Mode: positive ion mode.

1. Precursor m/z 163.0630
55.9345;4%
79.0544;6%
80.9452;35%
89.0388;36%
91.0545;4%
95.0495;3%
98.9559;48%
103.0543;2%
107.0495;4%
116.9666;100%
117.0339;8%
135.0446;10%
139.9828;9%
Fragments with one fitting formula: 89.0388 C7H5+. No formula scored well. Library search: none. tR 149 s.

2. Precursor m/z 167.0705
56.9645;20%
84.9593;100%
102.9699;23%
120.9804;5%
Ion formula probably C9H11O3+. May be an in-source fragment. Much of the strong signal is not assigned to this ion. tR 149 s.

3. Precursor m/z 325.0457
69.0697;6%
81.0699;4%
93.0693;4%
97.1009;4%
198.0547;3%
213.0659;18%
223.0501;18% C13H7N2O2+ (C3H2O4 lost)
226.0504;5%
227.0447;3%
241.0611;43% C13H9N2O3+ (C3O3 lost)
251.0453;25%
253.0611;7% C14H9N2O3+ (C2O3 lost)
254.0442;4% C14H8NO4+ (C2HNO2 lost)
255.0405;9%
269.0558;100% C14H9N2O4+ (C2O2 lost)
279.0406;16%
297.0508;61% C15H9N2O5+ (CO lost)
325.0457;6% precursor
Ion C16H9N2O6+, likely [M+H]+ of C16H8N2O6; structure open. Estimated probability 0.74. tR 152 s.

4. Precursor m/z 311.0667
122.0596;55%
132.0441;82% C8H6NO+ (C8H5NO4 lost)
136.0390;19% C7H6NO2+ (C9H5NO3 lost)
150.0546;25%
151.0626;29%
164.0338;71% C8H6NO3+ (C8H5NO2 lost)
211.0866;66% C13H11N2O+ (C3O4 lost)
221.0709;27% C14H9N2O+ (C2H2O4 lost)
222.0554;16% C14H8NO2+ (C2H3NO3 lost)
239.0815;90% C14H11N2O2+ (C2O3 lost)
240.0657;16% C14H10NO3+ (C2HNO2 lost)
243.0765;13%
249.0656;28% C15H9N2O2+ (CH2O3 lost)
252.0658;13% C15H10NO3+ (CHNO2 lost)
257.0917;30%
267.0764;100% C15H11N2O3+ (CO2 lost)
277.0612;26%
285.0873;20%
Ion formula probably C16H11N2O5+. Estimated probability 0.80. tR 153 s.
Chance of each structure for C16H12N2O6 [M+H-H2O]+: Actinocin, Cc1c2oc3c(C)ccc(C(=O)O)c3nc-2c(C(=O)O)c(N)c1=O (0.30) | none of these (0.70)

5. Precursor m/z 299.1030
94.0650;10% C6H8N+
122.0599;100% C7H8NO+ (C9H7NO3 lost)
138.0549;7% C7H8NO2+ (C9H7NO2 lost)
150.0549;45% C8H8NO2+ (C8H7NO2 lost)
168.0657;5% C8H10NO3+ (C8H5NO lost)
176.0344;42% C9H6NO3+ (C7H9NO lost)
225.1029;5%
226.0866;5% C14H12NO2+ (C2H3NO2 lost)
227.0819;6% C13H11N2O2+ (C3H4O2 lost)
239.0817;5% C14H11N2O2+ (C2H4O2 lost)
242.0704;7%
253.0974;30% C15H13N2O2+ (CH2O2 lost)
254.0813;5% C15H12NO3+ (CH3NO lost)
255.1132;23%
256.0846;8%
271.1078;7% C15H15N2O3+ (CO lost)
281.0927;7%
299.1031;9% precursor
Ion C16H15N2O4+, likely [M+H]+ of C16H14N2O4; structure open. Estimated probability 0.82. tR 154 s.

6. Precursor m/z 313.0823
58.0649;11%
95.0725;11%
106.0647;26% C7H8N+
122.0597;43% C7H8NO+ (C9H5NO4 lost)
123.0673;19%
124.0751;11%
132.0433;5% C8H6NO+ (C8H7NO4 lost)
134.0596;80% C8H8NO+ (C8H5NO4 lost)
148.0389;19% C8H6NO2+ (C8H7NO3 lost)
150.0545;78% C8H8NO2+ (C8H5NO3 lost)
151.0623;93% C8H9NO2+•
152.0701;85%
164.0338;100% C8H6NO3+ (C8H7NO2 lost)
172.1000;5%
199.0859;16% C12H11N2O+ (C4H2O4 lost)
210.0778;10%
227.0811;41% C13H11N2O2+ (C3H2O3 lost)
228.0887;18% C13H12N2O2+•
Ion formula probably C16H13N2O5+. A better scan would help confirm this. Estimated probability 0.66. tR 154 s.

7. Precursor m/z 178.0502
55.9345;50%
56.9349;11%
58.0653;32%
72.9373;16%
72.9609;8%
90.0422;5%
90.9479;24%
91.0545;92% C7H7+ (C2HNO3 lost)
104.0498;55% C7H6N+ (C2H2O3 lost)
116.9667;5%
118.0372;5%
119.0497;23% C8H7O+ (CHNO2 lost)
132.0449;100% C8H6NO+ (CH2O2 lost)
136.9313;6%
149.0478;8%
150.0557;9%
154.9422;12%
Ion formula probably C9H8NO3+. The call may need more than this one scan. Estimated probability 0.84. tR 156 s.

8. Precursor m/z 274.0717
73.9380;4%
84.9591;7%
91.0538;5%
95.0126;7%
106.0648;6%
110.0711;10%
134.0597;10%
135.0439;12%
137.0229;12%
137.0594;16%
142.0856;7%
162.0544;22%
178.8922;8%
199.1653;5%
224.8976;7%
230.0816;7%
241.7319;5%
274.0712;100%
Losses from the precursor: CO2 to 230.0816. Tentative formulas, best first: C14H12NO5+ 0.65. Top candidate: [M+H]+ of C14H11NO5. If C14H12NO5+: assigned ions: 162.0544 C9H8NO2+, 137.0594 C8H9O2+, 137.0229 C7H5O3+, 135.0439 C8H7O2+, 134.0597 C8H8NO+, 106.0648 C7H8N+, 95.0126 C5H3O2+, 91.0538 C7H7+. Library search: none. tR 157 s.

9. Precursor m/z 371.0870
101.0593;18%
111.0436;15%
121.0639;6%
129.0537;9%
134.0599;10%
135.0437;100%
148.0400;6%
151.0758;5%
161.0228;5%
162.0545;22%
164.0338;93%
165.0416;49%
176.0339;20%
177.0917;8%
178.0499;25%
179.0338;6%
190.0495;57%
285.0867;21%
Losses from the precursor: C3H2O3 to 285.0867. Fragments with one fitting formula: 111.0436 C6H7O2+, 101.0593 C5H9O2+. Tentative formulas, best first: C16H17F2N2O4S+ 0.26. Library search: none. tR 157 s.

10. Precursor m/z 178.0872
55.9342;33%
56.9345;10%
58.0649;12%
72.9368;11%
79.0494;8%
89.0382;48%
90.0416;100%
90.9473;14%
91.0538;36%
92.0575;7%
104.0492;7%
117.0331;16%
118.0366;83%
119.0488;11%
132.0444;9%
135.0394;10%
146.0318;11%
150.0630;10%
Ion formula probably C10H12NO2+. A better scan would help confirm this. Much of the strong signal is not assigned to this ion. tR 158 s.

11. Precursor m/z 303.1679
58.0649;100% C3H8N+
59.0682;38%
60.0717;3%
72.9927;2%
107.0488;13% C7H7O+ (C10H16N2O2 lost)
108.0521;16%
109.0542;8%
110.0562;3%
126.0869;2%
159.0661;3%
163.0644;4%
303.1683;5% precursor
Ion formula probably C17H23N2O3+. Estimated probability 0.63. tR 160 s.

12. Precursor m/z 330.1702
107.0489;30% C7H7O+
115.0540;7% C9H7+
121.0647;6% C8H9O+
123.0438;100% C7H7O2+
137.0596;52% C8H9O2+ (C11H15NO2 lost)
143.0491;37% C10H7O+ (C9H17NO3 lost)
151.0753;11% C9H11O2+ (C10H13NO2 lost)
161.0597;13% C10H9O2+ (C9H15NO2 lost)
163.0753;13% C10H11O2+ (C9H13NO2 lost)
175.0755;52% C11H11O2+ (C8H13NO2 lost)
192.1022;6% C11H14NO2+ (C8H10O2 lost)
193.1097;6%
205.1102;15% C12H15NO2+•
207.0806;7%
235.0760;9%
253.0867;11%
285.1134;20%
330.1710;21% precursor
Ion C19H24NO4+, likely [M]+ of C19H24NO4; structure open. Class: Isoquinolines and derivatives. Estimated probability 0.89. tR 161 s.
Chance of each structure for C19H24NO4 [M]+: COc1cc2c(cc1O)C(Cc1ccc(O)c(O)c1)[N+](C)(C)CC2 (0.15) | COc1cc2c(cc1O)CC[N+](C)(C)C2Cc1ccc(O)c(O)c1 (in silico) (0.14) | none of these (0.71)

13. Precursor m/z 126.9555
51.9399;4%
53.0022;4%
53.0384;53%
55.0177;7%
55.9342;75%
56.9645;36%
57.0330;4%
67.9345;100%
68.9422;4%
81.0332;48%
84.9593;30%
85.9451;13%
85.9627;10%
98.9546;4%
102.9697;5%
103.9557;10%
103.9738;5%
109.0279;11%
No formula scored well. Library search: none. tR 163 s.

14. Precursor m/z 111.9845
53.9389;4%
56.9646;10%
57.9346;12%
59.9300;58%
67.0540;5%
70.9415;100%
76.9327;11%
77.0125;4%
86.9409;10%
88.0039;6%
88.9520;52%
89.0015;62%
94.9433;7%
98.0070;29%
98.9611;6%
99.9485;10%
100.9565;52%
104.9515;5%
Likely inorganic or metal-containing ion. Estimated probability 0.80. tR 165 s.

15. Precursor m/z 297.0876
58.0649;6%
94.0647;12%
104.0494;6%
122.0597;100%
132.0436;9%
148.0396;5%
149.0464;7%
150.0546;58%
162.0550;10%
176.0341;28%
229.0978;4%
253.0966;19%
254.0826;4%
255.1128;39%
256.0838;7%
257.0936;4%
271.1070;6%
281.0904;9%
Losses from the precursor: CO2 to 253.0966. Fragments with one fitting formula: 132.0436 C8H6NO+, 122.0597 C7H8NO+, 104.0494 C7H6N+, 94.0647 C6H8N+, 58.0649 C3H8N+. No formula scored well. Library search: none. tR 168 s.

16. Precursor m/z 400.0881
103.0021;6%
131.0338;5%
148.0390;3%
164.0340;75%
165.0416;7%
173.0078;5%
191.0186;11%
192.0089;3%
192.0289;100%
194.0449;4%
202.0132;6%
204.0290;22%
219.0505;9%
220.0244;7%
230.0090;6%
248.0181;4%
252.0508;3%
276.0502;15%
Fragments with one fitting formula: 173.0078 C6H5O6+, 103.0021 C3H3O4+. Tentative formulas, best first: C17H22NO6S2+ 0.10. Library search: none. tR 168 s.

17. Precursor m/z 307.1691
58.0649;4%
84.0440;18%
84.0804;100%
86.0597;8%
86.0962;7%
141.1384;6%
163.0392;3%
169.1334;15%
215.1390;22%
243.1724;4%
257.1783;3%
Tentative formulas, best first: C13H27N2O4S+ 0.82. Top candidate: [M+H]+ of C13H26N2O4S. If C13H27N2O4S+: peaks explained: 215.1390 C10H19N2O3+, 169.1334 C9H17N2O+, 141.1384 C8H17N2+, 86.0962 C5H12N+, 86.0597 C4H8NO+, 84.0804 C5H10N+, 84.0440 C4H6NO+, 58.0649 C3H8N+. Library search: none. tR 178 s.

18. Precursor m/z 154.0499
53.0383;4% C4H5+ (C3H3NO3 lost)
71.9290;2%
71.9399;15%
80.0491;100% C5H6N+ (C2H2O3 lost)
80.9447;8%
81.0331;7% C5H5O+ (C2H3NO2 lost)
89.9505;2%
98.9553;19%
108.0440;95% C6H6NO+ (CH2O2 lost)
109.0280;4% C6H5O2+ (CH3NO lost)
112.9709;14%
116.9658;39%
124.0387;3%
125.0466;9%
126.0545;15% C6H8NO2+ (CO lost)
130.9815;49%
Ion C7H8NO3+, likely [M+H]+ of C7H7NO3; structure open. Estimated probability 0.90. tR 180 s.
Chance of each structure for C7H7NO3 [M+H]+: N-(3,4-dihydroxyphenyl)formamide, O=CNc1ccc(O)c(O)c1 (0.18) | N-(2,3-dihydroxyphenyl)formamide, O=CNc1cccc(O)c1O (0.03) | none of these (0.79)

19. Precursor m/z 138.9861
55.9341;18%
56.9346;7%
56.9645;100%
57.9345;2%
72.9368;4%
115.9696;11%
Likely inorganic or metal-containing ion. Estimated probability 0.80. tR 183 s.

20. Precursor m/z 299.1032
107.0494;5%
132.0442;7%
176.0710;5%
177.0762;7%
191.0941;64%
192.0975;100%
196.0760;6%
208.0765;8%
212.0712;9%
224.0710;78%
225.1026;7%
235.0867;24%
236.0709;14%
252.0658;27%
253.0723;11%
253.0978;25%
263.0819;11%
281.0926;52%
Ion C16H15N2O4+, likely [M+H]+ of C16H14N2O4; structure open. tR 184 s.

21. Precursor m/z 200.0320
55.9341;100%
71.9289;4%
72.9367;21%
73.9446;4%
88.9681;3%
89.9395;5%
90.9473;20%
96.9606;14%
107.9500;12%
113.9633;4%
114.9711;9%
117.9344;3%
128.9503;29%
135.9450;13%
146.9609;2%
Ion formula C9H7NNaO3+; adduct and structure open. Another ion of the same compound would help confirm this. Much of the strong signal is not assigned to this ion. tR 186 s.

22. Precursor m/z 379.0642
119.0490;10% C8H7O+
147.0438;100% C9H7O2+
169.0259;13% C9H6NaO2+
233.0267;43% C6H10NaO8+ (C9H6O2 lost)
Tentatively Coumaroyl + C6H9O8, O=C(C=Cc1ccc(O)cc1)OC(C(=O)O)C(O)C(O)C(O)C(=O)O (C15H16O10, [M+Na]+). Estimated probability 0.67. tR 186 s.
Chance of each structure for C15H16O10 [M+Na]+: Coumaroyl + C6H9O8, O=C(C=Cc1ccc(O)cc1)OC(C(=O)O)C(O)C(O)C(O)C(=O)O (0.67) | none of these (0.33)

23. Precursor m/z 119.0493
58.0653;10%
59.0687;14%
59.0731;7%
60.0765;10%
65.0387;77% C5H5+ (C3H2O lost)
75.0231;2%
91.0545;100% C7H7+ (CO lost)
119.0497;9% precursor
Ion formula C8H7O+; adduct and structure open. Estimated probability 0.99. tR 186 s.
Chance of each structure: Phenylacetic acid, O=C(O)Cc1ccccc1 as [M+H-H2O]+ (0.30) | Benzofuran, c1ccc2occc2c1 as [M+H]+ (0.14) | none of these (0.56)

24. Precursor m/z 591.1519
147.0439;10% C9H7O2+
258.2304;2%
267.0544;3%
281.0904;3%
283.0715;31% C15H11N2O4+
295.0731;7%
307.0713;5% C17H11N2O4+
309.0457;3%
309.0871;100% C17H13N2O4+
442.1034;18%
443.1103;7%
444.1206;2%
466.1031;3%
467.1102;6%
477.1455;2%
573.1431;3%
575.1302;6%
591.1502;29% precursor
Ion formula probably C32H23N4O8+. Estimated probability 0.65. tR 186 s.
Chance of each structure for C32H22N4O8 [M+H]+: Oc1cc2cc(-c3c(O)c(O)cc4cc(-c5c(-c6c(O)c(O)cc7cc[nH]c67)[nH]c6cc(O)c(O)cc56)[nH]c34)[nH]c2cc1O (0.06) | Oc1cc2[nH]c(-c3c(O)c(O)cc4cc[nH]c34)c(-c3c(-c4c(O)c(O)cc5cc[nH]c45)[nH]c4cc(O)c(O)cc34)c2cc1O (0.05) | none of these (0.89)

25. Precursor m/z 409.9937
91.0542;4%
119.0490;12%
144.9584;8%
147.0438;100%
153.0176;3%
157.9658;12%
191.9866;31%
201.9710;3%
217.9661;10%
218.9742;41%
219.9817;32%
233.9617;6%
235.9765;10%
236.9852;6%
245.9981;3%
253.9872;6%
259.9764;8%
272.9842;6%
Likely inorganic or metal-containing ion. Estimated probability 0.80. tR 187 s.

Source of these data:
Organism: Piper fimbriulatum
Study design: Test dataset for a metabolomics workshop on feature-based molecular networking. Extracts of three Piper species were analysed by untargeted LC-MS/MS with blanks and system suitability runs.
Run details: method: Orbitrap ID-X, LC-MS/MS
Title: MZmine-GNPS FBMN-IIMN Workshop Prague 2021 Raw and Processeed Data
